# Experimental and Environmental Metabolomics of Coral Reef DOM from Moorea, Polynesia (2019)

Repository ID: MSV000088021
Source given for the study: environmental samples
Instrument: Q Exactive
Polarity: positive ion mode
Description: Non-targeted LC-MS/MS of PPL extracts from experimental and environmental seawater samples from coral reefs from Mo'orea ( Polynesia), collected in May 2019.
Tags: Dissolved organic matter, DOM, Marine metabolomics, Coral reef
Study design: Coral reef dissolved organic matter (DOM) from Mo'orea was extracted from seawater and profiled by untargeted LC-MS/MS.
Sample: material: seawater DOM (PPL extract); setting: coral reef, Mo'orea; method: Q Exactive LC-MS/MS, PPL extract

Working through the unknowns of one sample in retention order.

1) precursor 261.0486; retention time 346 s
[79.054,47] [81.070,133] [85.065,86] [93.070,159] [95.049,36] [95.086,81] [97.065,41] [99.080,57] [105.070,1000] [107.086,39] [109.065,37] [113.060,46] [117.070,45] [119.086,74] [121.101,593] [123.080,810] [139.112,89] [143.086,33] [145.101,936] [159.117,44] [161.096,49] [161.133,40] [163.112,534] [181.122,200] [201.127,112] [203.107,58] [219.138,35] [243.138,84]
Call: Formula candidates: C11H18BrO2+ (88% of fragment height). Low-mass fragments fit 81.070 C6H9+.

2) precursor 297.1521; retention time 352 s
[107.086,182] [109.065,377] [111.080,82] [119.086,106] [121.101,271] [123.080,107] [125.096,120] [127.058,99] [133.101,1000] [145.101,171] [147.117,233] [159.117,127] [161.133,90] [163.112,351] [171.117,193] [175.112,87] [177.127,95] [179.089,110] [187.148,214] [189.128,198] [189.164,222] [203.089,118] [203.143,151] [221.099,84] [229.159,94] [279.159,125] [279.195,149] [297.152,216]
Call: Formula candidates: C16H25O3S+ (92% of fragment height). Assuming C16H25O3S+: main product ions: 229.159 C16H21O+, 221.099 C13H17OS+, 203.143 C14H19O+, 203.089 C13H15S+, 189.164 C14H21+, 189.128 C13H17O+, 187.148 C14H19+, 179.089 C11H15S+, 177.127 C12H17O+, 175.112 C12H15O+, 171.117 C13H15+, 163.112 C11H15O+, 161.133 C12H17+, 159.117 C12H15+, 147.117 C11H15+, 145.101 C11H13+, 133.101 C10H13+, 127.058 C7H11S+, 125.096 C8H13O+, 123.080 C8H11O+, 121.101 C9H13+, 119.086 C9H11+, 111.080 C7H11O+, 109.065 C7H9O+, 107.086 C8H11+.

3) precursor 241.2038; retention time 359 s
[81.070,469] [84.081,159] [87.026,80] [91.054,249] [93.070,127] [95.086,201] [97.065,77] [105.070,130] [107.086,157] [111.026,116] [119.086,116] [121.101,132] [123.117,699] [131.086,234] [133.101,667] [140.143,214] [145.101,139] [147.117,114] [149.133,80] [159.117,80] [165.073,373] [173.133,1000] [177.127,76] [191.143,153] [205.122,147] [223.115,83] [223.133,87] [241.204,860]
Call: Low-mass fragments fit 140.143 C9H18N+, 84.081 C5H10N+.
